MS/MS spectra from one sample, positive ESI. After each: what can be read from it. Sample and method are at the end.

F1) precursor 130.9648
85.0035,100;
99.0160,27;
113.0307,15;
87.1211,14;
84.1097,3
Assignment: Reads as inorganic or metal-containing ion. A better scan would help confirm this. (p = 0.67). RT 87 s.

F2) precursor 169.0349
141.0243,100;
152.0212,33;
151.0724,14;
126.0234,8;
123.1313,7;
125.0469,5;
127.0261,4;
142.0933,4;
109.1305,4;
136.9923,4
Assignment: The ion is C5H5N4O3+. A better scan would help confirm this. Some main peaks are unassigned, so the spectrum may be mixed. RT 238 s.

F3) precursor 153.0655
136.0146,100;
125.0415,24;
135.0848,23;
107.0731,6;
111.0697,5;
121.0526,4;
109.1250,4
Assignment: Tentative composition C7H9N2O2+. A better scan would help confirm this. Some main peaks are unassigned, so the spectrum may be mixed. RT 469 s.

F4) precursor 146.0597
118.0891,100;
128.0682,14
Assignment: Tentative composition C9H8NO+. A better scan would help confirm this. Some main peaks are unassigned, so the spectrum may be mixed. RT 541 s.

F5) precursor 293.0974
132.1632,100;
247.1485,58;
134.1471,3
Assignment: Tentative composition C10H17N2O8+. Another ion of the same compound would help confirm this. Some main peaks are unassigned, so the spectrum may be mixed. RT 542 s.

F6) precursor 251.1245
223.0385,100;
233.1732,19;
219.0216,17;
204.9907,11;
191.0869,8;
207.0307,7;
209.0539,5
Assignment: The ion is C12H20NaO4+. Another ion of the same compound would help confirm this. Some main peaks are unassigned, so the spectrum may be mixed. RT 548 s.

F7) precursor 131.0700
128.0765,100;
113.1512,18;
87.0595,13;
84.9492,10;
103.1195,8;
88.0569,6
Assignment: Tentative composition C6H11O3+. A better scan would help confirm this. Some main peaks are unassigned, so the spectrum may be mixed. RT 629 s.

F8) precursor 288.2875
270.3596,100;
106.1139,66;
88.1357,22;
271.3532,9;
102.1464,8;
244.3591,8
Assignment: Tentative composition C17H38NO2+. A better scan would help confirm this. Some main peaks are unassigned, so the spectrum may be mixed. RT 666 s.

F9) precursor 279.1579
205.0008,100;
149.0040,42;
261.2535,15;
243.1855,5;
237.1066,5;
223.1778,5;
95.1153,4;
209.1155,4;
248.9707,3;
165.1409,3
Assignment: Tentative composition C16H23O4+. A better scan would help confirm this. Some main peaks are unassigned, so the spectrum may be mixed. RT 718 s.

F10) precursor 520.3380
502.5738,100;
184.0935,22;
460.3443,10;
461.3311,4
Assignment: Tentative composition C26H51NO7P+. A better scan would help confirm this. Some main peaks are unassigned, so the spectrum may be mixed. RT 740 s.

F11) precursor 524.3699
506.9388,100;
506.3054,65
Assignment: Tentative composition C26H55NO7P+. A better scan would help confirm this. Some main peaks are unassigned, so the spectrum may be mixed. RT 764 s.

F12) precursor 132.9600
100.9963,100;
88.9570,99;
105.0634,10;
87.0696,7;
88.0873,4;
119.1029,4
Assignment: Reads as inorganic or metal-containing ion. A better scan would help confirm this. (p = 0.78). RT 797 s.

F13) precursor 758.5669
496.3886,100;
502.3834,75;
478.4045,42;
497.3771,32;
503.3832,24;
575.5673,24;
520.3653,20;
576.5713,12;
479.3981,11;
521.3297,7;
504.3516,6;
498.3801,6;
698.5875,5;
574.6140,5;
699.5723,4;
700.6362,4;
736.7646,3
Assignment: A weak lead: PC 34:2, C42H80NO8P, [M+H]+. A better scan would help confirm this. (p = 0.56). RT 798 s.
Assigned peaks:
m/z 478.4045 C26H57NO4P+
m/z 497.3771 C29H54O4P+
m/z 503.3832 C28H56O5P+
m/z 576.5713 C38H74NO2+

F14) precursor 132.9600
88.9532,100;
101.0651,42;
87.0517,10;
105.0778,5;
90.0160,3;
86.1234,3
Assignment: Reads as inorganic or metal-containing ion. A better scan would help confirm this. (p = 0.78). RT 917 s.

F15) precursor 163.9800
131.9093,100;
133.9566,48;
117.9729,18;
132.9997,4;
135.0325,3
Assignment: Reads as inorganic or metal-containing ion. (p = 0.80). RT 1027 s.

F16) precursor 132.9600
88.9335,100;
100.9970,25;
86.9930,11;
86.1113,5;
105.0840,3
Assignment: Reads as inorganic or metal-containing ion. A better scan would help confirm this. (p = 0.78). RT 1061 s.

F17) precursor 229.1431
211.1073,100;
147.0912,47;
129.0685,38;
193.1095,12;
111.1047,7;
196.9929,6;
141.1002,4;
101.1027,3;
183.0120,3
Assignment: Tentative composition C12H21O4+. A better scan would help confirm this. Some main peaks are unassigned, so the spectrum may be mixed. RT 1110 s.

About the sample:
Species: Homo sapiens
MS platform: LTQ Orbitrap Velos (Thermo Scientific)
Preparation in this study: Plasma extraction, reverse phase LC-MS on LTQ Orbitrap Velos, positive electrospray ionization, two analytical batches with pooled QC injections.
Run details: material: maternal plasma
Dataset: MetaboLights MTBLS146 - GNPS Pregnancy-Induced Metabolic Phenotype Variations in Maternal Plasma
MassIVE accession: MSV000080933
